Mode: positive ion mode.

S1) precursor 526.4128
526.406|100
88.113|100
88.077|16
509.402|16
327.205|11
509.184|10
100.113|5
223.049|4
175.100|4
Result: Fragments with one fitting formula: 88.113 C5H14N+, 88.077 C4H10NO+. Candidate ion formulas, none certain: C30H56NO6+ (score 0.18, explains 70%). Eluted at 4.0 min.

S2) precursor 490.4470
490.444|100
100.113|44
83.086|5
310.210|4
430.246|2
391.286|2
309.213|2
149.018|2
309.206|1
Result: Fragments with one fitting formula: 100.113 C6H14N+, 83.086 C6H11+. Candidate ion formulas, none certain: C28H60NO5+ (score 0.28, explains 34%). Eluted at 2.6 min.

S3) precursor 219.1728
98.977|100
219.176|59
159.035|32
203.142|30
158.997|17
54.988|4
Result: Tentative composition C15H23O+. This spectrum alone may not be enough to confirm it. Much of the strong signal is not assigned to this ion. Eluted at 2.5 min.

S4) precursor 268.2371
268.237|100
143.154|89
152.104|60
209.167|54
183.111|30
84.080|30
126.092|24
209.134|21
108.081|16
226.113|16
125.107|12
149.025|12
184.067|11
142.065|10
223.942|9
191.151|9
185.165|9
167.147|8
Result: Fragments with one fitting formula: 143.154 C8H19N2+, 125.107 C7H13N2+, 108.081 C7H10N+, 84.080 C5H10N+. Possible markers: 84.080 (lysine or pipecolate immonium). Eluted at 3.5 min.

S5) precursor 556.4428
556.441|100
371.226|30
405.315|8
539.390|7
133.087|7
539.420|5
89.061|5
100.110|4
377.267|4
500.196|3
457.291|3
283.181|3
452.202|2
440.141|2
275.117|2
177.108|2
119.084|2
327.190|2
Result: C28H62NO9+; most likely C28H58O9 as [M+NH4]+. No structure assigned. Eluted at 3.9 min.

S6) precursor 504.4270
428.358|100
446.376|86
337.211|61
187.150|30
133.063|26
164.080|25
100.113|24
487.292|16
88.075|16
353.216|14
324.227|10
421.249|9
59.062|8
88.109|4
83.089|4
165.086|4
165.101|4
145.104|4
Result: Fragments with one fitting formula: 100.113 C6H14N+, 88.075 C4H10NO+. Eluted at 3.6 min.

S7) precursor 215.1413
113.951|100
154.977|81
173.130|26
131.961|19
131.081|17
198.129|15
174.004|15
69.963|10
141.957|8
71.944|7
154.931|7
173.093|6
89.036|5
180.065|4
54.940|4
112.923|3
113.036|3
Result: Neutral losses: C2H2O to 173.130. Eluted at 4.2 min.

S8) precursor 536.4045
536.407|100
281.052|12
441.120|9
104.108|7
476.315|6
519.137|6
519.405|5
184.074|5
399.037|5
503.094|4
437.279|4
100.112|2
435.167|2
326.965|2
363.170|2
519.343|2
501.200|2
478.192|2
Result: Tentative composition C28H59NO6P+. This scan alone may not settle the call. Eluted at 2.9 min.

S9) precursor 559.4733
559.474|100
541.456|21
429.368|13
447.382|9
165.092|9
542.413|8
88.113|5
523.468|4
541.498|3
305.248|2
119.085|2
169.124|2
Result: Tentative composition C36H63O4+. Eluted at 4.0 min.

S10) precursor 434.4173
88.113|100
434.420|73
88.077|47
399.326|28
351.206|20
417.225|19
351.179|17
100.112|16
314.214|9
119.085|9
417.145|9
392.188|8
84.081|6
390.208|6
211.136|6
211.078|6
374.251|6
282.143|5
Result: Fragments with one fitting formula: 119.085 C9H11+, 100.112 C6H14N+, 84.081 C5H10N+. Eluted at 2.7 min.

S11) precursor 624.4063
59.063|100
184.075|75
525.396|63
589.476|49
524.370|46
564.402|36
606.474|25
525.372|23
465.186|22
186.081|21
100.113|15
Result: Tentative composition C31H61NO9P+. What was isolated is the M+2 isotope of that ion. Eluted at 2.5 min.

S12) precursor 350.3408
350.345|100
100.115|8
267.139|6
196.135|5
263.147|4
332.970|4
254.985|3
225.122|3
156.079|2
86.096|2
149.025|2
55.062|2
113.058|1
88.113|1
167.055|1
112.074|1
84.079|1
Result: Fragments with one fitting formula: 88.113 C5H14N+, 86.096 C5H12N+. Possible markers: 86.096 (leucine or isoleucine immonium). Eluted at 4.1 min.

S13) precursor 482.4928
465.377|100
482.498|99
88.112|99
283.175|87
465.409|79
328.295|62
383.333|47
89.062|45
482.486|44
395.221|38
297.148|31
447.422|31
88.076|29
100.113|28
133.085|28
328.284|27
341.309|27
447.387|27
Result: Fragments with one fitting formula: 100.113 C6H14N+, 88.112 C5H14N+, 88.076 C4H10NO+. Eluted at 3.7 min.

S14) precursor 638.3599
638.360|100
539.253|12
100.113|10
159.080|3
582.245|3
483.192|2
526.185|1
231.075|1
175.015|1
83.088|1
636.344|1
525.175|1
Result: Fragments with one fitting formula: 100.113 C6H14N+. Candidate ion formulas, none certain: C26H56NO16+ (score 0.20, explains 69%); C37H53NO6P+ (score 0.10, explains 74%). Eluted at 2.9 min.

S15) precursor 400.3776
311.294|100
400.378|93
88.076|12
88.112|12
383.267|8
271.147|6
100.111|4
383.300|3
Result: Tentative composition C24H50NO3+. Eluted at 2.8 min.
Assigned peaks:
400.378: C24H50NO3+ precursor
311.294: C20H39O2+ (loss of C4H11NO)
88.112: C5H14N+
88.076: C4H10NO+
Structure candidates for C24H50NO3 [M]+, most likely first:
14% 2-hydroxyethyl-dimethyl-(2-octadecanoyloxyethyl)azanium, CCCCCCCCCCCCCCCCCC(=O)OCC[N+](C)(C)CCO
86% not listed

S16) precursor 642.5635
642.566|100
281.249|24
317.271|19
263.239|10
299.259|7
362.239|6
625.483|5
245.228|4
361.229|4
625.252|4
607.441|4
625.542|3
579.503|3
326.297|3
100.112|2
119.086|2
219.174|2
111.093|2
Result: Fragments with one fitting formula: 119.086 C9H11+, 100.112 C6H14N+. Eluted at 2.9 min.

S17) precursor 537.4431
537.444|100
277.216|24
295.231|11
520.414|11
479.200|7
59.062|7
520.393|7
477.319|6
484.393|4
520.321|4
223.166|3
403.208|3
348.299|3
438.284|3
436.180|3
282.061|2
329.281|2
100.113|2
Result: Candidate ion formulas, none certain: C35H57N2O2+ (score 0.52, explains 35%). Top candidate: [M+H]+ of C35H56N2O2. Assuming C35H57N2O2+: peaks explained: 520.414 C35H54NO2+, 484.393 C35H50N+, 277.216 C18H29O2+, 100.113 C6H14N+. Eluted at 2.4 min.

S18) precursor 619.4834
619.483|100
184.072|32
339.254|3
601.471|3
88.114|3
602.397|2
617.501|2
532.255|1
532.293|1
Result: Tentative composition C33H68N2O6P+. This scan alone may not settle the call. Eluted at 3.5 min.

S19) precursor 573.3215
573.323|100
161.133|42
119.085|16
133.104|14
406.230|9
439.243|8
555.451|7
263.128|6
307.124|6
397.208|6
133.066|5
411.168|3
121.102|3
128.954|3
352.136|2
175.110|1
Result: Fragments with one fitting formula: 161.133 C12H17+, 121.102 C9H13+. Eluted at 3.0 min.

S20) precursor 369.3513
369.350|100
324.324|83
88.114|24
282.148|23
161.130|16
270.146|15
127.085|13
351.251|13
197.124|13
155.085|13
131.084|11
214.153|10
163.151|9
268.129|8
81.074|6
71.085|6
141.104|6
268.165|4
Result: Tentative composition C27H45+. May be an in-source fragment. Eluted at 4.1 min.

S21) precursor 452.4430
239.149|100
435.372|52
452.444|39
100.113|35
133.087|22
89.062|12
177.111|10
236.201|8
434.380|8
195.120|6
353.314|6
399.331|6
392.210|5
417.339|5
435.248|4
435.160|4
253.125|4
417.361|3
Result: Fragments with one fitting formula: 133.087 C6H13O3+, 100.113 C6H14N+. Possible markers: 133.087 (polyethylene glycol unit). Eluted at 2.7 min.

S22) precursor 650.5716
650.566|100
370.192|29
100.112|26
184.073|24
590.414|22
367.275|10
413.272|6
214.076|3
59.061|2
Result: Fragments with one fitting formula: 100.112 C6H14N+, 59.061 C2H7N2+. Eluted at 3.0 min.

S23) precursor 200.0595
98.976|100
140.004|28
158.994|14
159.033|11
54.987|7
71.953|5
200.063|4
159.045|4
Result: Likely calcium adduct ion: CaC7H14NO3+. Eluted at 3.9 min.

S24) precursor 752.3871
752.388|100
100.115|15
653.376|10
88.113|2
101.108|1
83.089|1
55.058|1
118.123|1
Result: Fragments with one fitting formula: 118.123 C6H16NO+, 101.108 C5H13N2+, 88.113 C5H14N+. Eluted at 3.7 min.

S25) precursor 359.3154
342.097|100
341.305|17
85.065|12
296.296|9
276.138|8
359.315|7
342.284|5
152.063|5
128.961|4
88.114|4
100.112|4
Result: Tentative composition C21H43O4+. Much of the strong signal is not assigned to this ion. Eluted at 3.0 min.

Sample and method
Run type: pooled QC
Method: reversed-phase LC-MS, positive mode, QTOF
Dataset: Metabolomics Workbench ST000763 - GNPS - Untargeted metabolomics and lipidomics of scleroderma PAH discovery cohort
